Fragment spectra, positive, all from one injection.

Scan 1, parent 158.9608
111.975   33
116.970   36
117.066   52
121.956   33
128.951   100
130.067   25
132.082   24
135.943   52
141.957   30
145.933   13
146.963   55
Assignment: Reads as inorganic or metal-containing ion. A better scan would help confirm this. Retention 32 s.

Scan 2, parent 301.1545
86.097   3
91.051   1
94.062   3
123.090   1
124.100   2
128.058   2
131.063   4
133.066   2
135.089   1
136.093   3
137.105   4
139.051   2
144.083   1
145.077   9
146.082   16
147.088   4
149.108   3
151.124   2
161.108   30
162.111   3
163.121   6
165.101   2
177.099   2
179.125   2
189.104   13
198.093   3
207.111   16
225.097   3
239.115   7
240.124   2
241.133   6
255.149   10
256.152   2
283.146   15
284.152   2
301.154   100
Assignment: Tentative composition C17H21N2O3+. This spectrum alone may not be enough to confirm it. Retention 175 s.

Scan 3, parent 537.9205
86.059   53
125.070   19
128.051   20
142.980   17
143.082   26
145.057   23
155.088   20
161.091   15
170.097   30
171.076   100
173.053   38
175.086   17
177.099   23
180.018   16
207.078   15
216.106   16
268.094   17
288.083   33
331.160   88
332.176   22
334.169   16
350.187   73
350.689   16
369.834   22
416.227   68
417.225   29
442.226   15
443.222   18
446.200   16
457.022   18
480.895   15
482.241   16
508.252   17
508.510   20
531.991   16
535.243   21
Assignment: By mass alone: 170.097 C12H12N+, 161.091 C6H13N2O3+, 86.059 C4H8NO+. Formula: undetermined. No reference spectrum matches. Retention 128 s.

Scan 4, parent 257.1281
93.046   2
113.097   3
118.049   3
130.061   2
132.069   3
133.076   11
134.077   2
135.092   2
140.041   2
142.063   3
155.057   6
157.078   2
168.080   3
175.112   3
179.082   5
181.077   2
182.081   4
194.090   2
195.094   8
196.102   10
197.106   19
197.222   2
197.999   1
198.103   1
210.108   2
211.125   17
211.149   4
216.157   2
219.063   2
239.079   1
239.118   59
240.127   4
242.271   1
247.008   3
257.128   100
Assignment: Composition C15H17N2O2+; not identified further. A better scan would help confirm this. Retention 181 s.
Peak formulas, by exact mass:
- 257.128 C15H17N2O2+ precursor
- 239.118 C15H15N2O+ (loss of H2O)
- 197.106 C13H13N2+ (loss of C2H4O2)
- 179.082 C9H11N2O2+ (loss of C6H6)
- 175.112 C12H15O+ (loss of C3H2N2O)
- 168.080 C12H10N+ (loss of C3H7NO2)
- 135.092 C8H11N2+
- 133.076 C8H9N2+
- 93.046 C5H5N2+

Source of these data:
Study organism: Homo sapiens
Mass spectrometer: maXis
This injection: material: culture supernatant; medium: brain heart infusion broth; method: C18 reverse phase, positive ESI, maXis Impact HD; strain: Klebsiella oxytoca MIT 10-5250; setting: aerobic; extract: SPE, 100% methanol elution
Title: HMP cultures full set
